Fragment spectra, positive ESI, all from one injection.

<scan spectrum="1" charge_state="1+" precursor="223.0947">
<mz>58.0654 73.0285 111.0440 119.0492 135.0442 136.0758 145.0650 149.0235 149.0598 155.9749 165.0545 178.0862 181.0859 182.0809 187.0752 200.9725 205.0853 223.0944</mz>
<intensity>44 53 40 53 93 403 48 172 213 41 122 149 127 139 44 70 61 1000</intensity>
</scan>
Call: Ion formula probably C10H16NaO4+. Another ion of the same compound would help confirm this. Elutes at 60 s.

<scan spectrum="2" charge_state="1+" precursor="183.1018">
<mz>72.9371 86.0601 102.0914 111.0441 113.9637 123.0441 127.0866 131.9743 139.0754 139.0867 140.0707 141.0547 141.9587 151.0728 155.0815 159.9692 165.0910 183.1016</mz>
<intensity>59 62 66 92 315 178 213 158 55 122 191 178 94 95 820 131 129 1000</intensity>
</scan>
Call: C10H15O3+; most likely C10H14O3 as [M+H]+. No structure assigned. Some main peaks are unassigned, so the spectrum may be mixed. Elutes at 36 s.

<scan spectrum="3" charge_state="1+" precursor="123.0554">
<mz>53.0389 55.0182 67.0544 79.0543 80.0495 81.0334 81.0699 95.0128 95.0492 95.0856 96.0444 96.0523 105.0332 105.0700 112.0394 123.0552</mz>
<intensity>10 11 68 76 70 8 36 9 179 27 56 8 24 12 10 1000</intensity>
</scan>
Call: Composition C6H7N2O+; not identified further. Elutes at 54 s.

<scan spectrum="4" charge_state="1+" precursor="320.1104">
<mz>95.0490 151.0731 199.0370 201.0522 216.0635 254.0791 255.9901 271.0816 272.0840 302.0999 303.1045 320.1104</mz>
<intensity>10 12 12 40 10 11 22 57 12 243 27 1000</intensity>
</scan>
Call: C14H19NNaO6+; most likely C14H19NO6 as [M+Na]+. No structure assigned. Elutes at 57 s.
Ranked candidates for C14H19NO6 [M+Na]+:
- CC=CC1C=CC(=O)C(O)C12C(=O)N(OC)C(C)(O)C2O: 0.19
- not listed: 0.81
Assigned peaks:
- 320.1104 precursor
- 302.0999 C14H17NNaO5+ (loss of H2O)
- 216.0635 C10H11NNaO3+ (loss of C4H8O3)
- 201.0522 C10H10NaO3+ (loss of C4H9NO3)
- 199.0370 C10H8NaO3+ (loss of C4H11NO3)
- 151.0731 C7H12NaO2+ (loss of C7H7NO4)
- 95.0490 C6H7O+

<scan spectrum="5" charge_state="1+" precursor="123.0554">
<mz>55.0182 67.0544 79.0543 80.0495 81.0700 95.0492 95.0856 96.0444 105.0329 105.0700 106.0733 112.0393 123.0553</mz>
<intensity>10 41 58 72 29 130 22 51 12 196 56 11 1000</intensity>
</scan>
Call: Composition C6H7N2O+; not identified further. Elutes at 37 s.

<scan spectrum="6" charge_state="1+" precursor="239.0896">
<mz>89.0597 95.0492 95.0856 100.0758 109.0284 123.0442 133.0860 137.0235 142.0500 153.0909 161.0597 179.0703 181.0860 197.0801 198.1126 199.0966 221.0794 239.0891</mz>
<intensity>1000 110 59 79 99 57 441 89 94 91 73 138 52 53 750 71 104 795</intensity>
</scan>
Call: C10H16NaO5+; most likely C10H16O5 as [M+Na]+. No structure assigned. Another ion of the same compound would help confirm this. Elutes at 49 s.
Assigned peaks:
- 239.0891 precursor
- 221.0794 C10H14NaO4+ (loss of H2O)
- 199.0966 C10H15O4+ (loss of HNaO)
- 197.0801 C10H13O4+ (loss of H3NaO)
- 181.0860 C10H13O3+ (loss of H3NaO2)
- 179.0703 C10H11O3+ (loss of H5NaO2)
- 161.0597 C10H9O2+ (loss of H7NaO3)
- 153.0909 C9H13O2+ (loss of CH3NaO3)
- 137.0235 C7H5O3+ (loss of C3H11NaO2)
- 133.0860 C6H13O3+ (loss of C4H3NaO2)
- 123.0442 C7H7O2+ (loss of C3H9NaO3)
- 109.0284 C6H5O2+ (loss of C4H11NaO3)
- 95.0856 C7H11+ (loss of C3H5NaO5)
- 95.0492 C6H7O+ (loss of C4H9NaO4)
- 89.0597 C4H9O2+ (loss of C6H7NaO3)

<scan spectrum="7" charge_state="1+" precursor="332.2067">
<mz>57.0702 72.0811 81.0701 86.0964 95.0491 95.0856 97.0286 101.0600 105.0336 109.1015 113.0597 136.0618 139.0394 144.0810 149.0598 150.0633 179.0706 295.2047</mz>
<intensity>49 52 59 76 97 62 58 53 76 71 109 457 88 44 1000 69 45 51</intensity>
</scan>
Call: C16H30NO6+; most likely C16H26O6 as [M+NH4]+. No structure assigned. This scan alone may not settle the call. Elutes at 58 s.
Assigned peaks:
- 179.0706 C10H11O3+ (loss of C6H19NO3)
- 149.0598 C9H9O2+ (loss of C7H21NO4)
- 139.0394 C7H7O3+ (loss of C9H23NO3)
- 113.0597 C6H9O2+
- 109.1015 C8H13+
- 105.0336 C7H5O+
- 101.0600 C5H9O2+
- 97.0286 C5H5O2+
- 95.0856 C7H11+
- 95.0491 C6H7O+
- 81.0701 C6H9+
- 57.0702 C4H9+

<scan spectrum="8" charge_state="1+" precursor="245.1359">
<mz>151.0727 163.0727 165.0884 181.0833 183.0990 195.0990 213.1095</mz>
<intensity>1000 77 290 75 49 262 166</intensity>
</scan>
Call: Ion formula probably C8H17N6O3+. This scan alone may not settle the call. Elutes at 33 s.
Ranked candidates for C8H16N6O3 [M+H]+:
- COCNc1nc(NCO)nc(NCOC)n1: 0.25
- COCN(COC)c1nc(N)nc(NCO)n1: 0.11
- not listed: 0.64
Assigned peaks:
- 213.1095 C7H13N6O2+ (loss of CH4O)
- 195.0990 C7H11N6O+ (loss of CH6O2)
- 183.0990 C6H11N6O+ (loss of C2H6O2)
- 181.0833 C6H9N6O+ (loss of C2H8O2)
- 165.0884 C6H9N6+ (loss of C2H8O3)
- 163.0727 C6H7N6+ (loss of C2H10O3)

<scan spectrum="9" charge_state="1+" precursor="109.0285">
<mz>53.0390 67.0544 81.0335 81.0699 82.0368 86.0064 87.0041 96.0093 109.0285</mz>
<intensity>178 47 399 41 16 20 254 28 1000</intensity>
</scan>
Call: [M+H-H2O]+ of C6H6O3; a weak lead is 5-Hydroxymethyl-2-furancarboxaldehyde, O=Cc1ccc(CO)o1 or something close to it. Elutes at 53 s.
Ranked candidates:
- 5-Hydroxymethyl-2-furancarboxaldehyde, O=Cc1ccc(CO)o1 as [M+H-H2O]+: 0.27
- 1,4-benzoquinone, O=C1C=CC(=O)C=C1 as [M+H]+: 0.04
- not listed: 0.69
Assigned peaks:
- 109.0285 precursor
- 81.0335 C5H5O+ (loss of CO)
- 53.0390 C4H5+ (loss of C2O2)

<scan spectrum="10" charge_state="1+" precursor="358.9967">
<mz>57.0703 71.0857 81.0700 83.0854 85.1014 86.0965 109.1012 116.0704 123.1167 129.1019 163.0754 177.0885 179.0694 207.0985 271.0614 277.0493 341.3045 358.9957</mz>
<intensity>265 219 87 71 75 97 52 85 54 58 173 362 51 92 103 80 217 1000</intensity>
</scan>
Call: C12H14Cl2KN2O4+; most likely C12H14Cl2N2O4 as [M+K]+. No structure assigned. Another ion of the same compound would help confirm this. Elutes at 62 s.
Assigned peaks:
- 358.9957 precursor
- 271.0614 C12H14ClNO4+•
- 179.0694 C10H11O3+ (loss of C2H3Cl2KN2O)
- 163.0754 C10H11O2+ (loss of C2H3Cl2KN2O2)
- 129.1019 C6H13N2O+
- 116.0704 C5H10NO2+
- 109.1012 C8H13+
- 86.0965 C5H12N+
- 85.1014 C6H13+
- 83.0854 C6H11+
- 81.0700 C6H9+
- 71.0857 C5H11+
- 57.0703 C4H9+

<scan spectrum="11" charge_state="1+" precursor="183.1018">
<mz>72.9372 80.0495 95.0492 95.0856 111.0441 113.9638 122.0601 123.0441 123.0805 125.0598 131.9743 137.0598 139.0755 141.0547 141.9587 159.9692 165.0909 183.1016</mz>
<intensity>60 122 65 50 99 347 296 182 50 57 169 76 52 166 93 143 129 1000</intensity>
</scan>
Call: C10H15O3+; most likely C10H14O3 as [M+H]+. No structure assigned. Elutes at 57 s.

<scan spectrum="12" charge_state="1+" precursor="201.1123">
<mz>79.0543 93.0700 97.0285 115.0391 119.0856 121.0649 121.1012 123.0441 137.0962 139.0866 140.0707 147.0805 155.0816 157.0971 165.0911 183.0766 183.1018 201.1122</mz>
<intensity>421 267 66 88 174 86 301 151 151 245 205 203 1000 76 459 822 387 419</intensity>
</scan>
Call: C10H17O4+; most likely C10H16O4 as [M+H]+. No structure assigned. Elutes at 41 s.
Assigned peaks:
- 201.1122 precursor
- 183.1018 C10H15O3+ (loss of H2O)
- 165.0911 C10H13O2+ (loss of 2 H2O)
- 147.0805 C10H11O+ (loss of 3 H2O)
- 137.0962 C9H13O+ (loss of CH2O2 + H2O)
- 123.0441 C7H7O2+ (loss of C3H10O2)
- 121.1012 C9H13+ (loss of CH4O4)
- 121.0649 C8H9O+ (loss of C2H8O3)
- 119.0856 C9H11+ (loss of CH6O4)
- 115.0391 C5H7O3+ (loss of C5H10O)
- 97.0285 C5H5O2+ (loss of C5H12O2)
- 93.0700 C7H9+ (loss of C3H8O4)
- 79.0543 C6H7+ (loss of C4H10O4)

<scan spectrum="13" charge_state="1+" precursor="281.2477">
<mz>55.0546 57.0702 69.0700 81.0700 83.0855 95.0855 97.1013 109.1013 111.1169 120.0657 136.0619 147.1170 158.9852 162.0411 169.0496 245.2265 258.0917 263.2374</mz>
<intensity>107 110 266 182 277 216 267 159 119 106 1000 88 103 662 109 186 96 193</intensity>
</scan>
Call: Composition C18H33O2+; not identified further. Elutes at 46 s.
Assigned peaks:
- 263.2374 C18H31O+ (loss of H2O)
- 245.2265 C18H29+ (loss of 2 H2O)
- 147.1170 C11H15+ (loss of C7H18O2)
- 111.1169 C8H15+ (loss of C10H18O2)
- 109.1013 C8H13+ (loss of C10H20O2)
- 97.1013 C7H13+ (loss of C11H20O2)
- 95.0855 C7H11+ (loss of C11H22O2)
- 83.0855 C6H11+ (loss of C12H22O2)
- 81.0700 C6H9+
- 69.0700 C5H9+
- 57.0702 C4H9+
- 55.0546 C4H7+

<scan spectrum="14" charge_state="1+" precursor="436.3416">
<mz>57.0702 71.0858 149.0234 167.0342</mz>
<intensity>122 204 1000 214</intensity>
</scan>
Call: C26H46NO4+; most likely C26H42O4 as [M+NH4]+. No structure assigned. Class: Benzene and substituted derivatives. Elutes at 51 s.
Ranked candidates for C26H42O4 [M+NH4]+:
- Dinonyl phthalate, CCCCCCCCCOC(=O)c1ccccc1C(=O)OCCCCCCCCC: 0.11
- Octyl decyl phthalate, CCCCCCCCCCOC(=O)c1ccccc1C(=O)OCCCCCCCC: 0.05
- 1-O-heptyl 2-O-undecyl benzene-1,2-dicarboxylate, CCCCCCCCCCCOC(=O)c1ccccc1C(=O)OCCCCCCC: 0.04
- bis(2-ethylheptyl) benzene-1,2-dicarboxylate, CCCCCC(CC)COC(=O)c1ccccc1C(=O)OCC(CC)CCCCC: 0.03
- not listed: 0.77
Assigned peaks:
- 167.0342 C8H7O4+
- 149.0234 C8H5O3+
- 71.0858 C5H11+
- 57.0702 C4H9+

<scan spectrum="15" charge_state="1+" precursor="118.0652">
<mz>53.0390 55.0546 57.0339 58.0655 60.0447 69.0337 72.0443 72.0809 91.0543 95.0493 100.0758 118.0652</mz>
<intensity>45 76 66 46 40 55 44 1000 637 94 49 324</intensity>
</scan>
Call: Ion formula probably C8H8N+. Elutes at 40 s.

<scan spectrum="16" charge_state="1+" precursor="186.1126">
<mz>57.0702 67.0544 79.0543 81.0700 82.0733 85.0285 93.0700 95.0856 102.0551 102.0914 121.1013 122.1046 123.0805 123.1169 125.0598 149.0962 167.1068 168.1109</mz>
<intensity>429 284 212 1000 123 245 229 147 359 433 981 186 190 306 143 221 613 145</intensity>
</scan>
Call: C9H16NO3+; most likely C9H15NO3 as [M+H]+. No structure assigned. This scan alone may not settle the call. Elutes at 29 s.
Ranked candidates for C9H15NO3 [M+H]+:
- CC(=O)CC(=O)NC(=O)CC(C)C (in silico): 0.06
- 2-methyl-N-(3-oxobutanoyl)butanamide, CCC(C)C(=O)NC(=O)CC(C)=O: 0.05
- N-(3-oxobutanoyl)pentanamide, CCCCC(=O)NC(=O)CC(C)=O: 0.04
- not listed: 0.85
Assigned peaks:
- 125.0598 C7H9O2+ (loss of C2H7NO)
- 123.0805 C8H11O+ (loss of CH5NO2)
- 102.0914 C5H12NO+ (loss of C4H4O2)
- 102.0551 C4H8NO2+ (loss of C5H8O)
- 95.0856 C7H11+ (loss of C2H5NO3)
- 93.0700 C7H9+ (loss of C2H7NO3)
- 85.0285 C4H5O2+ (loss of C5H11NO)
- 81.0700 C6H9+ (loss of C3H7NO3)
- 79.0543 C6H7+ (loss of C3H9NO3)
- 67.0544 C5H7+ (loss of C4H9NO3)
- 57.0702 C4H9+ (loss of C5H7NO3)

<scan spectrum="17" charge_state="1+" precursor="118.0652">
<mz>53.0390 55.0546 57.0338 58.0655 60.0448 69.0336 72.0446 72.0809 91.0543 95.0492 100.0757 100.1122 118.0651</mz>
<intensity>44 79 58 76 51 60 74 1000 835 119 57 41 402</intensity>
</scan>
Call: Ion formula probably C8H8N+. Elutes at 50 s.

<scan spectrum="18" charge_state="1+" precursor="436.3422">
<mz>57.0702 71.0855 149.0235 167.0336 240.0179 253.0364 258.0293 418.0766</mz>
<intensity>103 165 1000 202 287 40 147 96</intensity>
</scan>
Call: [M+NH4]+ of C26H42O4; a weak lead is Diisononyl phthalate, CC(C)CCCCCCOC(=O)c1ccccc1C(=O)OCCCCCCC(C)C or something close to it. Class: Benzene and substituted derivatives. Elutes at 61 s.
Ranked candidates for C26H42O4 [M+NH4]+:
- Diisononyl phthalate, CC(C)CCCCCCOC(=O)c1ccccc1C(=O)OCCCCCCC(C)C: 0.59
- bis(2-propylhexyl) benzene-1,4-dicarboxylate, CCCCC(CCC)COC(=O)c1ccc(C(=O)OCC(CCC)CCCC)cc1: 0.03
- Dinonyl phthalate, CCCCCCCCCOC(=O)c1ccccc1C(=O)OCCCCCCCCC: 0.03
- bis(3,5,5-trimethylhexyl) benzene-1,3-dicarboxylate, CC(CCOC(=O)c1cccc(C(=O)OCCC(C)CC(C)(C)C)c1)CC(C)(C)C: 0.03
- Di(2,6-dimethyl-4-heptyl) phthalate, CC(C)CC(CC(C)C)OC(=O)c1ccccc1C(=O)OC(CC(C)C)CC(C)C: 0.03
- not listed: 0.29
Assigned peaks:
- 167.0336 C8H7O4+
- 149.0235 C8H5O3+
- 71.0855 C5H11+
- 57.0702 C4H9+

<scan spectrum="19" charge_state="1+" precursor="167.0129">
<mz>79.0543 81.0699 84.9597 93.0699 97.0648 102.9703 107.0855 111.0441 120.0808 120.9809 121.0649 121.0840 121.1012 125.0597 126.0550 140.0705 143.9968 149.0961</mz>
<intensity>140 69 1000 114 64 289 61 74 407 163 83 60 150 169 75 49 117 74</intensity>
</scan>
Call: Likely calcium adduct ion: CaC5H7N2O2+. This scan alone may not settle the call. Elutes at 36 s.

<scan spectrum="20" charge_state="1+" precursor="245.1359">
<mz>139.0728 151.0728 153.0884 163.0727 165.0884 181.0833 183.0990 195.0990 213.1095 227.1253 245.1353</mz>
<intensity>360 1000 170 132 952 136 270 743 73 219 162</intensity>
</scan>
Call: Ion formula probably C8H17N6O3+. Elutes at 44 s.
Ranked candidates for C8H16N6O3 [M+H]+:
- COCNc1nc(NCO)nc(NCOC)n1: 0.30
- COCN(COC)c1nc(N)nc(NCO)n1: 0.18
- not listed: 0.52
Assigned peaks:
- 245.1353 precursor
- 227.1253 C8H15N6O2+ (loss of H2O)
- 213.1095 C7H13N6O2+ (loss of CH4O)
- 195.0990 C7H11N6O+ (loss of CH6O2)
- 183.0990 C6H11N6O+ (loss of C2H6O2)
- 181.0833 C6H9N6O+ (loss of C2H8O2)
- 165.0884 C6H9N6+ (loss of C2H8O3)
- 163.0727 C6H7N6+ (loss of C2H10O3)

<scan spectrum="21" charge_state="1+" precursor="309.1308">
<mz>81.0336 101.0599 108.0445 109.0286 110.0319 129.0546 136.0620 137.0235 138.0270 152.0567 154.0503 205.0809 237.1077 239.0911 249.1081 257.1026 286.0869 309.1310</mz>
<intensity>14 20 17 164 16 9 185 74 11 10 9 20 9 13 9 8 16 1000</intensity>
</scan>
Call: Ion formula probably C12H17N6O4+. This scan alone may not settle the call. Elutes at 39 s.
Ranked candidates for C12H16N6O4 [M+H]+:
- NECA, CCNC(=O)C1OC(n2cnc3c(N)ncnc32)C(O)C1O: 0.17
- not listed: 0.83
Assigned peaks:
- 309.1310 precursor
- 154.0503 C7H8NO3+ (loss of C5H9N5O)
- 152.0567 C5H6N5O+ (loss of C7H11NO3)
- 137.0235 C7H5O3+ (loss of C5H12N6O)
- 136.0620 C5H6N5+ (loss of C7H11NO4)
- 129.0546 C6H9O3+ (loss of C6H8N6O)
- 109.0286 C6H5O2+
- 108.0445 C6H6NO+
- 101.0599 C5H9O2+
- 81.0336 C5H5O+

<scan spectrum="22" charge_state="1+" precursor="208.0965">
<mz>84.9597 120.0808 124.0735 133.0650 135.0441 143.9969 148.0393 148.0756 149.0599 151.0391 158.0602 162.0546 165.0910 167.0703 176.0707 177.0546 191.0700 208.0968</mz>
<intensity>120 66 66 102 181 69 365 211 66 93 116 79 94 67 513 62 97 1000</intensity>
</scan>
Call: C11H14NO3+; most likely C11H13NO3 as [M+H]+. No structure assigned. Elutes at 55 s.
Assigned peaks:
- 208.0968 precursor
- 191.0700 C11H11O3+ (loss of NH3)
- 177.0546 C10H9O3+ (loss of CH5N)
- 176.0707 C10H10NO2+ (loss of CH4O)
- 167.0703 C9H11O3+ (loss of C2H3N)
- 165.0910 C10H13O2+ (loss of HNCO)
- 162.0546 C9H8NO2+ (loss of C2H6O)
- 158.0602 C10H8NO+ (loss of CH6O2)
- 151.0391 C8H7O3+ (loss of C3H7N)
- 149.0599 C9H9O2+ (loss of C2H5NO)
- 148.0756 C9H10NO+ (loss of C2H4O2)
- 148.0393 C8H6NO2+ (loss of C3H8O)
- 135.0441 C8H7O2+ (loss of C3H7NO)
- 133.0650 C9H9O+ (loss of C2H5NO2)
- 120.0808 C8H10N+ (loss of C3H4O3)

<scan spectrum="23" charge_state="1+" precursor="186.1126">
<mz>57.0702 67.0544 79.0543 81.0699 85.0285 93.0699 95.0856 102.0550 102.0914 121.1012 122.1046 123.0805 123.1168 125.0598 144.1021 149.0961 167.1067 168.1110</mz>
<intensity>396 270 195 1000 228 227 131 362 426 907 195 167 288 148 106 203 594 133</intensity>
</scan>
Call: C9H16NO3+; most likely C9H15NO3 as [M+H]+. No structure assigned. This scan alone may not settle the call. Elutes at 30 s.
Assigned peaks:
- 144.1021 C7H14NO2+ (loss of C2H2O)
- 125.0598 C7H9O2+ (loss of C2H7NO)
- 123.0805 C8H11O+ (loss of CH5NO2)
- 102.0914 C5H12NO+ (loss of C4H4O2)
- 102.0550 C4H8NO2+ (loss of C5H8O)
- 95.0856 C7H11+ (loss of C2H5NO3)
- 93.0699 C7H9+ (loss of C2H7NO3)
- 85.0285 C4H5O2+ (loss of C5H11NO)
- 81.0699 C6H9+ (loss of C3H7NO3)
- 79.0543 C6H7+ (loss of C3H9NO3)
- 67.0544 C5H7+ (loss of C4H9NO3)
- 57.0702 C4H9+ (loss of C5H7NO3)

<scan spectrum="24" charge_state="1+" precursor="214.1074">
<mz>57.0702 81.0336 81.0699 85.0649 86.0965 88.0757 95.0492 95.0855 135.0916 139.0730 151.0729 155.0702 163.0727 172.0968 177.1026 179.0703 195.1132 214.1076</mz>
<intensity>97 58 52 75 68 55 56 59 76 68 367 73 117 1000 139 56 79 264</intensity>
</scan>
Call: C10H16NO4+; most likely C10H15NO4 as [M+H]+. No structure assigned. Elutes at 48 s.
Assigned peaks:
- 214.1076 precursor
- 179.0703 C10H11O3+ (loss of H2O + NH3)
- 172.0968 C8H14NO3+ (loss of C2H2O)
- 155.0702 C8H11O3+ (loss of C2H5NO)
- 95.0855 C7H11+ (loss of C3H5NO4)
- 95.0492 C6H7O+ (loss of C4H9NO3)
- 88.0757 C4H10NO+ (loss of C6H6O3)
- 86.0965 C5H12N+ (loss of C5H4O4)
- 85.0649 C5H9O+ (loss of C5H7NO3)
- 81.0699 C6H9+ (loss of C4H7NO4)
- 81.0336 C5H5O+ (loss of C5H11NO3)
- 57.0702 C4H9+ (loss of C6H7NO4)

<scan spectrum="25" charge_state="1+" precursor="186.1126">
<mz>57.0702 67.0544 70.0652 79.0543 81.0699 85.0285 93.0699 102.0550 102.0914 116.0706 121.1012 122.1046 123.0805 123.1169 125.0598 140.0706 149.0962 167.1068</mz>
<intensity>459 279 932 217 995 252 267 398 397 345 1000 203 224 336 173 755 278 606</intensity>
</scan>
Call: C9H16NO3+; most likely C9H15NO3 as [M+H]+. No structure assigned. This scan alone may not settle the call. Elutes at 59 s.
Ranked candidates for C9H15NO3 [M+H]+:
- CC(=O)CC(=O)NC(=O)CC(C)C (in silico): 0.06
- 2-methyl-N-(3-oxobutanoyl)butanamide, CCC(C)C(=O)NC(=O)CC(C)=O: 0.05
- N-(3-oxobutanoyl)pentanamide, CCCCC(=O)NC(=O)CC(C)=O: 0.04
- not listed: 0.85
Assigned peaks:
- 140.0706 C7H10NO2+ (loss of C2H6O)
- 125.0598 C7H9O2+ (loss of C2H7NO)
- 123.0805 C8H11O+ (loss of CH5NO2)
- 116.0706 C5H10NO2+ (loss of C4H6O)
- 102.0914 C5H12NO+ (loss of C4H4O2)
- 102.0550 C4H8NO2+ (loss of C5H8O)
- 93.0699 C7H9+ (loss of C2H7NO3)
- 85.0285 C4H5O2+ (loss of C5H11NO)
- 81.0699 C6H9+ (loss of C3H7NO3)
- 79.0543 C6H7+ (loss of C3H9NO3)
- 70.0652 C4H8N+ (loss of C5H8O3)
- 67.0544 C5H7+ (loss of C4H9NO3)
- 57.0702 C4H9+ (loss of C5H7NO3)

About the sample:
Acquired on: Q Exactive
Preparation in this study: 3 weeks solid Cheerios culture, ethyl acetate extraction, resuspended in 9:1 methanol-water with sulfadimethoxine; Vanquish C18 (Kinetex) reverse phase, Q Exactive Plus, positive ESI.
Run type: pooled QC
Method: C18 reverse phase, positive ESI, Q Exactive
Data set: Chemical and Genetic Fungal Diversity
